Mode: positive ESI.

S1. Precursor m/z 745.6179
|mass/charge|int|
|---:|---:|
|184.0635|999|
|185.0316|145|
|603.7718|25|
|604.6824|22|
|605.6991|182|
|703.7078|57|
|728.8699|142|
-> Best ion formula, uncertain: C42H86N2O6P+. Retention 56.7 min.

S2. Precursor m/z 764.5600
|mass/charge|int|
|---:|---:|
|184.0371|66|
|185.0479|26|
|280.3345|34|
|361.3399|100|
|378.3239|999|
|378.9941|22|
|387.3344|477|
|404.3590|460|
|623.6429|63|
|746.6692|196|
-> The ion is C44H79NO7P+. Class: Glycerophospholipids. This scan alone may not settle the call. Estimated probability 0.97. Retention 57.3 min.
Annotated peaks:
184.0371 = C4H11NO5P+

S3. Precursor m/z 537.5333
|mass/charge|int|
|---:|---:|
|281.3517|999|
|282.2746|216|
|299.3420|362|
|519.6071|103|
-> The ion is C34H69N2O2+. This scan alone may not settle the call. Much of the strong signal is not assigned to this ion. Retention 57.3 min.

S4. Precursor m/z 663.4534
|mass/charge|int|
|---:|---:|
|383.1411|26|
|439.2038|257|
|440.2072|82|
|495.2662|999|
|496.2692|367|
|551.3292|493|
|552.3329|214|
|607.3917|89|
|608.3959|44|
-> [M+H]+ of C42H63O4P, probably Tris(2,4-di-tert-butylphenyl)phosphate, CC(C)(C)c1ccc(OP(=O)(Oc2ccc(C(C)(C)C)cc2C(C)(C)C)Oc2ccc(C(C)(C)C)cc2C(C)(C)C)c(C(C)(C)C)c1. Class: Organic phosphoric acids and derivatives. Estimated probability 0.84. Retention 58.5 min.
Candidates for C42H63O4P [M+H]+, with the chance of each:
Tris(2,4-di-tert-butylphenyl)phosphate, CC(C)(C)c1ccc(OP(=O)(Oc2ccc(C(C)(C)C)cc2C(C)(C)C)Oc2ccc(C(C)(C)C)cc2C(C)(C)C)c(C(C)(C)C)c1 (0.84)
other (0.16)
Annotated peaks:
607.3917 = C38H56O4P+ (C4H8 lost)
551.3292 = C34H48O4P+ (C8H16 lost)
495.2662 = C30H40O4P+ (C12H24 lost)
439.2038 = C26H32O4P+

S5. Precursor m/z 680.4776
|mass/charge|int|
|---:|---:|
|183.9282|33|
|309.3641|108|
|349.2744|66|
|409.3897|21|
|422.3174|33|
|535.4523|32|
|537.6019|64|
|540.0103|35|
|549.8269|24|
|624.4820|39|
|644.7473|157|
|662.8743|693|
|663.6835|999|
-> Best ion formula, uncertain: C42H67NO4P+. Another ion of the same compound would help confirm this. Much of the strong signal is not assigned to this ion. Retention 58.6 min.

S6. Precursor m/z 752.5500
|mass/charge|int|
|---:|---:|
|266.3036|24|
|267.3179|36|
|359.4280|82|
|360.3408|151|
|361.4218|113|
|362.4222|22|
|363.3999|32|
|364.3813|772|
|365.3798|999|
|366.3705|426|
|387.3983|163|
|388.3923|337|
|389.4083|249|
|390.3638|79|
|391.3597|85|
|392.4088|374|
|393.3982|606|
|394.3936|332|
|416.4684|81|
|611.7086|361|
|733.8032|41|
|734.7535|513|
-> Best ion formula, uncertain: C43H77NO7P+. What was isolated is the M+2 isotope of that ion. Retention 56.7 min.

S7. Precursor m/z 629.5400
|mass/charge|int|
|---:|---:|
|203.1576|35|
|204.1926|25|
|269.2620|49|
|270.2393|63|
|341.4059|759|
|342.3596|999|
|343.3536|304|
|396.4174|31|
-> Best ion formula, uncertain: C41H71O4+. What was isolated is the M+2 isotope of that ion. Retention 56.8 min.

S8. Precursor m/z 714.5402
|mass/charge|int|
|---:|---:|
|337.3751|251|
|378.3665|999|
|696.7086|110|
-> The ion is C40H77NO7P+. This scan alone may not settle the call. Much of the strong signal is not assigned to this ion. Retention 57.4 min.

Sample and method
Organism or sample type: Papio anubis
MS platform: LTQ Orbitrap Velos (Thermo Scientific)
Material: fetal cardiac tissue
Dataset: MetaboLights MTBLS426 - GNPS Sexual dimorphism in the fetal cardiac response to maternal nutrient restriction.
